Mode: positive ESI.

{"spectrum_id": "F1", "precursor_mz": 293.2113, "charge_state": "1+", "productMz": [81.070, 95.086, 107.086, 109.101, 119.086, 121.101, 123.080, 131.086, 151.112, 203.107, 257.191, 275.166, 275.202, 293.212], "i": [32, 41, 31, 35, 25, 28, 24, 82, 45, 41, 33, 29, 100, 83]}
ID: Likely formula C18H28O3 ([M+H]+, ion C18H29O3+). Estimated probability 0.80. Retention time: 595 s.
Annotated peaks: 293.212: precursor | 275.202: C18H27O2+ | 151.112: C10H15O+ | 131.086: C10H11+ | 123.080: C8H11O+ | 119.086: C9H11+ | 109.101: C8H13+ | 107.086: C8H11+ | 95.086: C7H11+ | 81.070: C6H9+

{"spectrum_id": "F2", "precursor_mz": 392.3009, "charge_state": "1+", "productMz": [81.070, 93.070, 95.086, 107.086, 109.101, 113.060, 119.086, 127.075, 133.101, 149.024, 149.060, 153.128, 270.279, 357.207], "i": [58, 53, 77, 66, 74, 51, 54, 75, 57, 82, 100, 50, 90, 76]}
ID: Tentative composition C20H42NO6+. Estimated probability 0.83. Retention time: 595 s.
Annotated peaks: 270.279: C17H36NO+ | 153.128: C10H17O+ | 149.060: C9H9O2+ | 133.101: C10H13+ | 127.075: C7H11O2+ | 119.086: C9H11+ | 113.060: C6H9O2+ | 109.101: C8H13+ | 107.086: C8H11+ | 95.086: C7H11+ | 93.070: C7H9+ | 81.070: C6H9+

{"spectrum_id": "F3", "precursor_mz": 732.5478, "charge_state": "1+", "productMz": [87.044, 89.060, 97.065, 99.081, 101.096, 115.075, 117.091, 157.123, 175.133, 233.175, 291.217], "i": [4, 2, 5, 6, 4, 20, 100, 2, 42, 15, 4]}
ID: [M+NH4]+ of C36H74O13; best candidate, uncertain: PPG (12), CC(O)COC(C)COC(C)COC(C)COC(C)COC(C)COC(C)COC(C)COC(C)COC(C)COC(C)COC(C)CO. Estimated probability 0.69. Retention time: 596 s.
Annotated peaks: 233.175: C12H25O4+ | 175.133: C9H19O3+ | 117.091: C6H13O2+ | 115.075: C6H11O2+ | 99.081: C6H11O+ | 97.065: C6H9O+
Chance of each structure for C36H74O13 [M+NH4]+: 69% PPG (12), CC(O)COC(C)COC(C)COC(C)COC(C)COC(C)COC(C)COC(C)COC(C)COC(C)COC(C)COC(C)CO | 5% OCCCOCCCOCCCOCCCOCCCOCCCOCCCOCCCOCCCOCCCOCCCOCCCO | 26% other

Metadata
Source given for the study: environmental samples
Instrument: Q Exactive
Study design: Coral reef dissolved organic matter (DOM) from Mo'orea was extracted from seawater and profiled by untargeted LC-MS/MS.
Material: seawater DOM (PPL extract)
Setting: coral reef, Mo'orea
Method: Q Exactive LC-MS/MS, PPL extract
Data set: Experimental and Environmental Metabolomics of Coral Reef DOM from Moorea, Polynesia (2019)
